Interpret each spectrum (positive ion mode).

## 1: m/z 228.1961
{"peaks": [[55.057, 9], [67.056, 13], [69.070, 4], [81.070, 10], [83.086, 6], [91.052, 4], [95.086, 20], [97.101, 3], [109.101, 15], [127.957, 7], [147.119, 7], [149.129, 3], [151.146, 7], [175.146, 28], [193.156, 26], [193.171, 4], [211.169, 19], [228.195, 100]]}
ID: Ion formula C13H26NO2+; adduct and structure open. Eluted at 184 s.

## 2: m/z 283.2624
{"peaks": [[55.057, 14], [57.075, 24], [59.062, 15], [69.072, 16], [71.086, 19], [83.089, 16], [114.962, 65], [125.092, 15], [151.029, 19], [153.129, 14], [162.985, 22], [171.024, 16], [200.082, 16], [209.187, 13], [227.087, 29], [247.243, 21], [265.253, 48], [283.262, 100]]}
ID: Ion formula C18H35O2+; adduct and structure open. Eluted at 185 s.

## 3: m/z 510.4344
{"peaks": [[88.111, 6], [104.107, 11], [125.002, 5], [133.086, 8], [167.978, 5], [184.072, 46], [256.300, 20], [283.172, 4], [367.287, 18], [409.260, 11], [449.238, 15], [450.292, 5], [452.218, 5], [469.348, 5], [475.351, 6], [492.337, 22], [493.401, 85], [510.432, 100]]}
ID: Small ions: 133.086 C6H13O3+, 104.107 C5H14NO+. Eluted at 186 s.

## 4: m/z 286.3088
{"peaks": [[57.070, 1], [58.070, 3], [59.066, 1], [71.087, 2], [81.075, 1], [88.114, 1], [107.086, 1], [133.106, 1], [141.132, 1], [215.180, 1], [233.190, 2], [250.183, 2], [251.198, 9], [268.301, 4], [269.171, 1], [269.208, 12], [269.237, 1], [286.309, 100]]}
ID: Small ions: 57.070 C4H9+. Eluted at 187 s.

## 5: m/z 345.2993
{"peaks": [[57.073, 5], [71.088, 6], [81.071, 3], [83.086, 3], [85.103, 2], [95.087, 4], [109.102, 3], [123.116, 2], [253.251, 21, "C17H33O+ (loss of C3H8O3)"], [271.263, 5, "C17H35O2+ (loss of C3H6O2)"], [285.161, 2], [327.287, 100, "C20H39O3+ (loss of H2O)"], [328.083, 7], [345.300, 40, "C20H41O4+ precursor"]]}
ID: Tentatively the lipid MG 17:0 (C20H40O4, [M+H]+). (p = 0.62). Eluted at 187 s.

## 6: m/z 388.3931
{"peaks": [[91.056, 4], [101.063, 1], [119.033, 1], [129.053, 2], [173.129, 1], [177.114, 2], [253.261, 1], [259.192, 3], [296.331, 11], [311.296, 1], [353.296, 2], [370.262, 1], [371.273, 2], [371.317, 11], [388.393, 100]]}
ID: [M]+ of C27H50N; probably N-Benzyldimethylstearyl ammonium, CCCCCCCCCCCCCCCCCC[N+](C)(C)Cc1ccccc1 or a near isomer. Eluted at 187 s.

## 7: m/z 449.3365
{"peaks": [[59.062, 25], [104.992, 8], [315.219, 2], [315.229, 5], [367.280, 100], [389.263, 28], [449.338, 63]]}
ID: Best ion formula, uncertain: C26H45N2O4+. Another ion of the same compound would help confirm this. Some main peaks are unassigned, so the spectrum may be mixed. Eluted at 188 s.

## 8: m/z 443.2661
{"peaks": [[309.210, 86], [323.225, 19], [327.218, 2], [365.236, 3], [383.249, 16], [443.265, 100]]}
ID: Formula candidates: C29H35N2O2+ 0.23; C21H39N4O4S+ 0.09. Eluted at 190 s.

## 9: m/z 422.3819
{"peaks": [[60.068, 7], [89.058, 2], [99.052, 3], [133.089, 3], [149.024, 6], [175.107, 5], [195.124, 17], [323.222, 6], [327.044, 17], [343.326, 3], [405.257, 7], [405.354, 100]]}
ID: Best ion formula, uncertain: C23H52NO5+. A better scan would help confirm this. Eluted at 192 s.

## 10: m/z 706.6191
{"peaks": [[253.253, 10, "C17H33O+"], [327.289, 62, "C20H39O3+"], [345.300, 100, "C20H41O4+"], [362.325, 73, "C20H44NO4+"], [706.617, 4, "C40H84NO8+ precursor"]]}
ID: Tentatively the lipid MG 17:0 (C20H40O4, [2M+NH4]+). Another ion of the same compound would help confirm this. (p = 0.51). Eluted at 193 s.

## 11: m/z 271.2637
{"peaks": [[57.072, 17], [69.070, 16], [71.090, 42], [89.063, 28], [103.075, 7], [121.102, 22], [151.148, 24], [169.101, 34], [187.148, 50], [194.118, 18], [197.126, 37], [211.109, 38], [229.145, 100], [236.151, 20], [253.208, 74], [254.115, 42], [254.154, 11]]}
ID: Best ion formula, uncertain: C17H35O2+. A better scan would help confirm this. Eluted at 194 s.

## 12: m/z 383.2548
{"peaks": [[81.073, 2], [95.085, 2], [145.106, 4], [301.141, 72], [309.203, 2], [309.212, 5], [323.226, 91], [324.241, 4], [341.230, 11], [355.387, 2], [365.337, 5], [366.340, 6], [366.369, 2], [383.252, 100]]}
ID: Ion formula C20H40KO4+; adduct and structure open. Another ion of the same compound would help confirm this. Eluted at 195 s.

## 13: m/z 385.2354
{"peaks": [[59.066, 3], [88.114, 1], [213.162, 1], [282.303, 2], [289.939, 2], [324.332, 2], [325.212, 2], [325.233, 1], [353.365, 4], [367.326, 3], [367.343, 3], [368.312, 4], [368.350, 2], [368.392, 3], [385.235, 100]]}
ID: Best ion formula, uncertain: C22H34NaO4+. Another ion of the same compound would help confirm this. Eluted at 195 s.

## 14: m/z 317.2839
{"peaks": [[107.049, 13, "C7H7O+"], [135.080, 20, "C9H11O+ (loss of C13H26)"], [163.112, 100, "C11H15O+ (loss of C11H22)"], [317.283, 11, "C22H37O+ precursor"]]}
ID: Best ion formula, uncertain: C22H37O+. (p = 0.75). Eluted at 197 s.

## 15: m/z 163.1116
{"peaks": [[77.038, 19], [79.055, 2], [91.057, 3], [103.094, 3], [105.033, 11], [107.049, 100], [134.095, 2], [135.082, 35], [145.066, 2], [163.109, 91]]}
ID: Mass differences fit C4H8 to 107.049. Small ions: 107.049 C7H7O+. Eluted at 199 s.

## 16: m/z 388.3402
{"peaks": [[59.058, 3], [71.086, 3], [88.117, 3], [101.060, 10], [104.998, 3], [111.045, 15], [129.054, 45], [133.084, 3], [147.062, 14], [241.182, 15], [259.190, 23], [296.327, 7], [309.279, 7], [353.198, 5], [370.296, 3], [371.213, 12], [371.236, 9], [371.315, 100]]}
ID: Mass differences fit NH3 to 371.315. Formula candidates: C22H46NO4+ 0.85. If right, neutral C22H42O4, [M+NH4]+. If C22H46NO4+: assigned ions: 371.315 C22H43O4+, 309.279 C20H37O2+, 259.190 C14H27O4+, 129.054 C6H9O3+, 101.060 C5H9O2+. Eluted at 205 s.

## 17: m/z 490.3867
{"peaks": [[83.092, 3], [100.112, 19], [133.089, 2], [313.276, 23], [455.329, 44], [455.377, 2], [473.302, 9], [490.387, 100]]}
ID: Best ion formula, uncertain: C30H52NO4+. A better scan would help confirm this. Eluted at 206 s.

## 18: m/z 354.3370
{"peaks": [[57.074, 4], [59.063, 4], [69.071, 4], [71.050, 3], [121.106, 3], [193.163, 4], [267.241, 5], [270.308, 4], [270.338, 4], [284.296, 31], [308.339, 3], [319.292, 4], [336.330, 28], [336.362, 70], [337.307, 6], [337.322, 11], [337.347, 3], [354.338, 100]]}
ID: Ion formula C22H44NO2+; adduct and structure open. A better scan would help confirm this. Eluted at 208 s.

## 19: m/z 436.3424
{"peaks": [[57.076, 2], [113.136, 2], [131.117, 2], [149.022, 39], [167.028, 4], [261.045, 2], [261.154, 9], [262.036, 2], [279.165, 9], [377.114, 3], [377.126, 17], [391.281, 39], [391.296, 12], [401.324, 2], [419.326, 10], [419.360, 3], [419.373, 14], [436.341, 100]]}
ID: Ion formula C26H46NO4+; adduct and structure open. A better scan would help confirm this. Eluted at 208 s.

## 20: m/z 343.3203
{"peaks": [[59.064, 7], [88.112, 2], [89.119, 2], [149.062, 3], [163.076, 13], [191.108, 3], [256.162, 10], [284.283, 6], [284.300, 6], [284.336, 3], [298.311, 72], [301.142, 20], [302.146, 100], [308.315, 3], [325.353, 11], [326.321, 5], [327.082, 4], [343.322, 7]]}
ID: Best ion formula, uncertain: C21H43O3+. Another ion of the same compound would help confirm this. Some main peaks are unassigned, so the spectrum may be mixed. Eluted at 212 s.

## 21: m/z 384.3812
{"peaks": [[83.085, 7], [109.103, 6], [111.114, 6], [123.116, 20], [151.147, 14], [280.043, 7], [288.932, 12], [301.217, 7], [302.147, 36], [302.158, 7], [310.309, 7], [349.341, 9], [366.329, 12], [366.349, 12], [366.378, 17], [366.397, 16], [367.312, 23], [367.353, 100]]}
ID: Best ion formula, uncertain: C24H50NO2+. Eluted at 212 s.

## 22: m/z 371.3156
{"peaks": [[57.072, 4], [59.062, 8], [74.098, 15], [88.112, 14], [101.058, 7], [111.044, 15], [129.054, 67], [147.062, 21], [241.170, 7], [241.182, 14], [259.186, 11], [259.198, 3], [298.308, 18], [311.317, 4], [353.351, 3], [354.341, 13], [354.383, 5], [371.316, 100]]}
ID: Ion formula C22H43O4+; adduct and structure open. A better scan would help confirm this. Eluted at 215 s.

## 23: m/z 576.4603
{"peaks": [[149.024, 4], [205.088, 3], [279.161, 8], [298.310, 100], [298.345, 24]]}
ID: Formula candidates: C35H62NO5+ 0.80. If C35H62NO5+: assigned ions: 298.345 C20H44N+, 298.310 C19H40NO+, 149.024 C8H5O3+. Eluted at 216 s.

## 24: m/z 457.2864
{"peaks": [[289.098, 12, "C16H18O3P+ (loss of C12H24)"], [345.161, 31, "C20H26O3P+ (loss of C8H16)"], [401.223, 100, "C24H34O3P+ (loss of C4H8)"], [457.285, 84, "C28H42O3P+ precursor"]]}
ID: Ion C28H42O3P+, likely [M+H]+ of C28H41O3P; structure open. (p = 0.71). Eluted at 223 s.
Possible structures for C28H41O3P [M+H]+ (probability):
CC(C)(C)c1cc(C(C)(C)C)c2op(O)oc3c(C(C)(C)C)cc(C(C)(C)C)cc3c2c1: 0.27
other: 0.73

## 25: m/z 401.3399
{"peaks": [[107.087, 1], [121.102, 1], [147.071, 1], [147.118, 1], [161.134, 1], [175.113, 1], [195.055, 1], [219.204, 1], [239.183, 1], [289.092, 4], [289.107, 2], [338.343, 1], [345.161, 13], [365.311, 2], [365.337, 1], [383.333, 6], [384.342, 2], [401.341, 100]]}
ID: Best ion formula, uncertain: C27H45O2+. Eluted at 225 s.

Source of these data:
Source: Mus musculus
Study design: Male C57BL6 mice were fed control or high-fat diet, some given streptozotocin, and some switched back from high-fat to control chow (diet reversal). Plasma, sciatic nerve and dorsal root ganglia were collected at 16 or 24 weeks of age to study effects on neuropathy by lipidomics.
Treatment: control diet
Strain: C57BL/6
Time: 16 weeks of age
Material: dorsal root ganglia
Title: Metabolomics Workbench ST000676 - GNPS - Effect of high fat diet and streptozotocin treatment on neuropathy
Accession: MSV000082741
